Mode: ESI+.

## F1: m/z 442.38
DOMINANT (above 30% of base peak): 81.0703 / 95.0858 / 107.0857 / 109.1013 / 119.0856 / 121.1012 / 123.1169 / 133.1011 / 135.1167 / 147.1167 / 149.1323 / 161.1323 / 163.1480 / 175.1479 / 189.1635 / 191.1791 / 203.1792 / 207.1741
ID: Fragments with one fitting formula: 163.1480 C12H19+, 161.1323 C12H17+, 149.1323 C11H17+, 123.1169 C9H15+, 119.0856 C9H11+, 109.1013 C8H13+, 107.0857 C8H11+, 95.0858 C7H11+, 81.0703 C6H9+. Retention time: 6.4 min.

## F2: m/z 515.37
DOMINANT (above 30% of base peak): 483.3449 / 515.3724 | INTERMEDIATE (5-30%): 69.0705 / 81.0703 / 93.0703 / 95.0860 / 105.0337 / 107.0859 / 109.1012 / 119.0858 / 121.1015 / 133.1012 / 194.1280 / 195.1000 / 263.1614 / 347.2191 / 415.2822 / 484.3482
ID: Fragments with one fitting formula: 119.0858 C9H11+, 109.1012 C8H13+, 107.0859 C8H11+, 95.0860 C7H11+, 93.0703 C7H9+, 81.0703 C6H9+, 69.0705 C5H9+. Retention time: 6.5 min.

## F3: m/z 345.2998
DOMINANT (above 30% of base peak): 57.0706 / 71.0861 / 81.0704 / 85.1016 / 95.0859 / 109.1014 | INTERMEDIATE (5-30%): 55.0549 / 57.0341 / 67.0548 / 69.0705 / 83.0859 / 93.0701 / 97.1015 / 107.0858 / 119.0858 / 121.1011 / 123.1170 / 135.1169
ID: Fragments with one fitting formula: 123.1170 C9H15+, 119.0858 C9H11+, 109.1014 C8H13+, 107.0858 C8H11+, 97.1015 C7H13+, 95.0859 C7H11+, 93.0701 C7H9+, 85.1016 C6H13+, 83.0859 C6H11+, 81.0704 C6H9+, 71.0861 C5H11+, 69.0705 C5H9+, 67.0548 C5H7+, 57.0706 C4H9+, 57.0341 C3H5O+, 55.0549 C4H7+. Retention time: 6.4 min.

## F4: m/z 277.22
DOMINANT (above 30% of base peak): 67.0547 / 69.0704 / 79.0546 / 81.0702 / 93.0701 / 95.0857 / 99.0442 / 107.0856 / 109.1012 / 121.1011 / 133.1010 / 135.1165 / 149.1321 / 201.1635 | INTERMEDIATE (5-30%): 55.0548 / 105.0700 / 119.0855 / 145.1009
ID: Fragments with one fitting formula: 69.0704 C5H9+, 67.0547 C5H7+, 55.0548 C4H7+. Retention time: 6.5 min.

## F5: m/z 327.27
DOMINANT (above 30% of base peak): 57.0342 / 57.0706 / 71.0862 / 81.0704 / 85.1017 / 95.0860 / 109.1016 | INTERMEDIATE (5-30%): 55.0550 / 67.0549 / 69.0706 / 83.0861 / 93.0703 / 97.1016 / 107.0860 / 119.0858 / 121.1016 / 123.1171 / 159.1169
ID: Fragments with one fitting formula: 123.1171 C9H15+, 119.0858 C9H11+, 109.1016 C8H13+, 107.0860 C8H11+, 97.1016 C7H13+, 95.0860 C7H11+, 93.0703 C7H9+, 85.1017 C6H13+, 83.0861 C6H11+, 81.0704 C6H9+, 71.0862 C5H11+, 69.0706 C5H9+, 67.0549 C5H7+, 57.0706 C4H9+, 57.0342 C3H5O+, 55.0550 C4H7+. Retention time: 6.4 min.

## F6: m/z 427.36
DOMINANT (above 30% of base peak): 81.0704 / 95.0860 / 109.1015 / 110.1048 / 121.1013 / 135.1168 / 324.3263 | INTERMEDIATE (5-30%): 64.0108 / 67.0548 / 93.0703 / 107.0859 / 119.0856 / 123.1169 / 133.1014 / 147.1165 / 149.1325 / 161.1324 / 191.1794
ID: Fragments with one fitting formula: 161.1324 C12H17+, 149.1325 C11H17+, 123.1169 C9H15+, 119.0856 C9H11+, 109.1015 C8H13+, 107.0859 C8H11+, 95.0860 C7H11+, 93.0703 C7H9+, 81.0704 C6H9+, 67.0548 C5H7+. Retention time: 6.6 min.

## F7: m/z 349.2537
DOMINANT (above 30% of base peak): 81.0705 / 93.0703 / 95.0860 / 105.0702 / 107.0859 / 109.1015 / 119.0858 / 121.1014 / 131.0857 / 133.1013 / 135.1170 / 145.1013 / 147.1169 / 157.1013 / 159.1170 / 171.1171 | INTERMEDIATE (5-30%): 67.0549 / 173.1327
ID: Fragments with one fitting formula: 173.1327 C13H17+, 171.1171 C13H15+, 157.1013 C12H13+, 131.0857 C10H11+, 119.0858 C9H11+, 109.1015 C8H13+, 107.0859 C8H11+, 105.0702 C8H9+, 95.0860 C7H11+, 93.0703 C7H9+, 81.0705 C6H9+, 67.0549 C5H7+. Retention time: 6.4 min.

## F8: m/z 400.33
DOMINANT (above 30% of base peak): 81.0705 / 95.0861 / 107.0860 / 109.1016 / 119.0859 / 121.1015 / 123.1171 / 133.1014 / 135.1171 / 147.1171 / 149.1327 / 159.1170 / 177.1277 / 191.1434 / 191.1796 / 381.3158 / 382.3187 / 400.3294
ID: Ion formula C27H43O2+; adduct and structure open. What was isolated is the M+1 isotope of that ion. Retention time: 6.3 min.

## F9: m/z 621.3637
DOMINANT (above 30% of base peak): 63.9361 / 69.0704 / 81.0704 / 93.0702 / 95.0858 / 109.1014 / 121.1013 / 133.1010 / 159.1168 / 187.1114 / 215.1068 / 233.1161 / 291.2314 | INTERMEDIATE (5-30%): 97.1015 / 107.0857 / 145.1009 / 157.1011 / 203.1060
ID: Fragments with one fitting formula: 157.1011 C12H13+, 109.1014 C8H13+, 107.0857 C8H11+, 97.1015 C7H13+, 95.0858 C7H11+, 93.0702 C7H9+, 81.0704 C6H9+, 69.0704 C5H9+. Retention time: 6.5 min.

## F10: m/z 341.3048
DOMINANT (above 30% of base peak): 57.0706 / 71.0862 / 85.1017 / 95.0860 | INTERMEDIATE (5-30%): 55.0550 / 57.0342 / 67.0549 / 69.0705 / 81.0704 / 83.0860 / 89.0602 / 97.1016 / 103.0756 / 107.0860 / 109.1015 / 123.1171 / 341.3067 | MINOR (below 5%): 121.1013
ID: Fragments with one fitting formula: 123.1171 C9H15+, 109.1015 C8H13+, 107.0860 C8H11+, 97.1016 C7H13+, 95.0860 C7H11+, 89.0602 C4H9O2+, 85.1017 C6H13+, 83.0860 C6H11+, 81.0704 C6H9+, 71.0862 C5H11+, 69.0705 C5H9+, 67.0549 C5H7+, 57.0706 C4H9+, 57.0342 C3H5O+, 55.0550 C4H7+. Retention time: 6.4 min.

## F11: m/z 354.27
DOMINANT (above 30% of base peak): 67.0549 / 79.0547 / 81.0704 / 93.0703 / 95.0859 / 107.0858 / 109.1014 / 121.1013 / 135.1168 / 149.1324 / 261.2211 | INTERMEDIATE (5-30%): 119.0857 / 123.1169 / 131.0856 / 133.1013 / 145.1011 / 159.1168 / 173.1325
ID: A weak lead: MG 18:3, C21H36O4, [M+H]+. What was isolated is the M+1 isotope of that ion. Retention time: 6.6 min.

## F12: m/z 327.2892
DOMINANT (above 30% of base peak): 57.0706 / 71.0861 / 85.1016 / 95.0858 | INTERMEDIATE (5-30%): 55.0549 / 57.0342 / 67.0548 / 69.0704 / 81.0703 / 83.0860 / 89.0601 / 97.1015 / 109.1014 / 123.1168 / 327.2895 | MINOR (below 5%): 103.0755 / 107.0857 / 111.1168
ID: Fragments with one fitting formula: 123.1168 C9H15+, 109.1014 C8H13+, 97.1015 C7H13+, 95.0858 C7H11+, 89.0601 C4H9O2+, 85.1016 C6H13+, 83.0860 C6H11+, 81.0703 C6H9+, 71.0861 C5H11+, 69.0704 C5H9+, 67.0548 C5H7+, 57.0706 C4H9+, 57.0342 C3H5O+, 55.0549 C4H7+. Retention time: 6.4 min.

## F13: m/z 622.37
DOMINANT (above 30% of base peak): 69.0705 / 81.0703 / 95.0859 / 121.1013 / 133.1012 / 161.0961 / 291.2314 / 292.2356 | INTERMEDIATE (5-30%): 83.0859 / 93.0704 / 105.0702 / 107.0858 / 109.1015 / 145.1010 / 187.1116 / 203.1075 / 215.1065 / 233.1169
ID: Fragments with one fitting formula: 109.1015 C8H13+, 107.0858 C8H11+, 105.0702 C8H9+, 95.0859 C7H11+, 93.0704 C7H9+, 83.0859 C6H11+, 81.0703 C6H9+, 69.0705 C5H9+. Retention time: 6.6 min.

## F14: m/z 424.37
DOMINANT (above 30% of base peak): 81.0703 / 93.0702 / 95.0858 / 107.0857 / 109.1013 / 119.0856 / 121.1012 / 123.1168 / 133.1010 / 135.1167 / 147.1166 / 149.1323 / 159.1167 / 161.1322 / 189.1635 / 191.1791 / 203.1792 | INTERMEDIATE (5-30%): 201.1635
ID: Fragments with one fitting formula: 161.1322 C12H17+, 149.1323 C11H17+, 123.1168 C9H15+, 119.0856 C9H11+, 109.1013 C8H13+, 107.0857 C8H11+, 95.0858 C7H11+, 93.0702 C7H9+, 81.0703 C6H9+. Retention time: 6.5 min.

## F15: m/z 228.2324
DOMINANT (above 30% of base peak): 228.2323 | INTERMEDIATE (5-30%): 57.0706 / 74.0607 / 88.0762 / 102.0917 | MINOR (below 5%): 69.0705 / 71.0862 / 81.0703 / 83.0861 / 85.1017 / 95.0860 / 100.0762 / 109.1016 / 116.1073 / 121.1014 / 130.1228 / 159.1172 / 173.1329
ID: Fragments with one fitting formula: 88.0762 C4H10NO+, 85.1017 C6H13+, 83.0861 C6H11+, 74.0607 C3H8NO+, 71.0862 C5H11+, 69.0705 C5H9+, 57.0706 C4H9+. Retention time: 6.3 min.

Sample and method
Organism: Euphorbiaceae
Instrument: Q-Exactive Plus
Preparation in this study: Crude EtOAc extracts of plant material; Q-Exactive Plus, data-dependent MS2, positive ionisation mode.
Setting: New Caledonia
Extract: ethyl acetate
Method: Q-Exactive Plus, ddMS2, positive mode
Material: plant crude extract
Dataset: New Caledonian Euphorbiaceae part1
MassIVE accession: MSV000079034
